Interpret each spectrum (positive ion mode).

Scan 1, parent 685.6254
strong (>30%): 384.3256 [C26H42NO+] 386.3418 [C26H44NO+]
medium (5-30%): 105.0697 [C8H9+] 355.3014 385.3290 387.3454 401.3524 [C26H45N2O+] 403.3684 [C26H47N2O+] 667.6154 [C44H79N2O2+] 668.6147
weak (<5%): 131.0842 402.3518 404.3683
ID: Ion formula probably C44H81N2O3+. Elutes at 11.1 min.
Candidates for C44H80N2O3 [M+H]+, with the chance of each: 0.26 CCCCCCCCCCCCCCCCCC(=O)NCc1cccc(CNC(=O)CCCCCCCCCCC(O)CCCCCC)c1 | 0.74 something else

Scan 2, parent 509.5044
strong (>30%): 144.0797 254.2473 [C16H32NO+] 282.2784 [C18H36NO+]
medium (5-30%): 145.0834 226.2148 253.2630 [C16H33N2+] 255.2506 271.2726 [C16H35N2O+] 281.2945 [C18H37N2+] 283.2821 299.3041 [C18H39N2O+] 310.3111 [C20H40NO+] 311.3142
weak (<5%): 161.1063 327.3364 [C20H43N2O+]
ID: Ion C32H65N2O2+, likely [M+H]+ of C32H64N2O2; structure open. Class: Fatty Acyls. Elutes at 11.1 min.
Candidates for C32H64N2O2 [M+H]+, with the chance of each: 0.50 N-[2-(tetradecanoylamino)ethyl]hexadecanamide, CCCCCCCCCCCCCCCC(=O)NCCNC(=O)CCCCCCCCCCCCC | 0.50 something else

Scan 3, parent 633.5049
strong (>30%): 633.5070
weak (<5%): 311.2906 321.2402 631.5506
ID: Ion formula probably C37H70NaO6+. This scan alone may not settle the call. Elutes at 11.3 min.

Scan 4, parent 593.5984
strong (>30%): 310.3102 [C20H40NO+] 327.3364 [C20H43N2O+]
medium (5-30%): 309.3259 [C20H41N2+] 311.3125 328.3393 593.6013 [C38H77N2O2+ (precursor)]
ID: [M+H]+ of C38H76N2O2; probably CCCCCCCCCCCCCCCCCC(=O)NCCNC(=O)CCCCCCCCCCCCCCCCC or a near isomer. Class: Fatty Acyls. Elutes at 11.9 min.
Candidates for C38H76N2O2 [M+H]+, with the chance of each: 0.75 CCCCCCCCCCCCCCCCCC(=O)NCCNC(=O)CCCCCCCCCCCCCCCCC | 0.25 something else

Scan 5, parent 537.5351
strong (>30%): 282.2786 [C18H36NO+]
medium (5-30%): 281.2943 [C18H37N2+] 283.2817 299.3051 [C18H39N2O+]
weak (<5%): 300.3082
ID: [M+H]+ of C34H68N2O2; a weak lead is N-[2-(hexadecanoylamino)ethyl]hexadecanamide, CCCCCCCCCCCCCCCC(=O)NCCNC(=O)CCCCCCCCCCCCCCC or something close to it. Class: Fatty Acyls. Elutes at 12.0 min.
Candidates for C34H68N2O2 [M+H]+, with the chance of each: 0.68 N-[2-(hexadecanoylamino)ethyl]hexadecanamide, CCCCCCCCCCCCCCCC(=O)NCCNC(=O)CCCCCCCCCCCCCCC | 0.32 something else

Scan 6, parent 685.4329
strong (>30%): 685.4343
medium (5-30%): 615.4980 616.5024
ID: Ion formula probably C42H63NaO4P+. This ion alone may not settle the call. Elutes at 12.0 min.

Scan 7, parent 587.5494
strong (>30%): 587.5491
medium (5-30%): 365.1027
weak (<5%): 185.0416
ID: Ion formula C36H72N2NaO2+; adduct and structure open. This ion alone may not settle the call. Elutes at 13.1 min.

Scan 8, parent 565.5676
strong (>30%): 282.2793 [C18H36NO+] 310.3092 [C20H40NO+]
medium (5-30%): 281.2929 283.2809 299.3044 [C18H39N2O+] 309.3253 [C20H41N2+] 311.3131 327.3364 [C20H43N2O+] 328.3393 365.1036 565.5646 [C36H73N2O2+ (precursor)]
weak (<5%): 300.3045
ID: [M+H]+ of C36H72N2O2; a weak lead is N-[2-(hexadecanoylamino)ethyl]octadecanamide, CCCCCCCCCCCCCCCCCC(=O)NCCNC(=O)CCCCCCCCCCCCCCC or something close to it. Class: Fatty Acyls. Elutes at 13.1 min.
Candidates for C36H72N2O2 [M+H]+, with the chance of each: 0.64 N-[2-(hexadecanoylamino)ethyl]octadecanamide, CCCCCCCCCCCCCCCCCC(=O)NCCNC(=O)CCCCCCCCCCCCCCC | 0.36 something else

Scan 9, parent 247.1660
strong (>30%): 124.0861 [C6H10N3+]
medium (5-30%): 148.0875 [C8H10N3+] 165.1113
weak (<5%): 107.0604 [C6H7N2+]
ID: Ion formula probably C12H19N6+. Elutes at 13.2 min.

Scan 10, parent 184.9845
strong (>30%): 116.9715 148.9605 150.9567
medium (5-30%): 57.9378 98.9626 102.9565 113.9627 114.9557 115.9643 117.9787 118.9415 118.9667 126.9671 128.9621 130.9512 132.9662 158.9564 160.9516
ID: Reads as inorganic or metal-containing ion. Elutes at 13.2 min.

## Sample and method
Source given for the study: food metagenome
MS platform: maXis
This injection: method: C18 reverse phase, positive ESI, maXis Impact HD; extract: ethanol-water; material: food
Title: GFOP - Food - Plate1-26;28
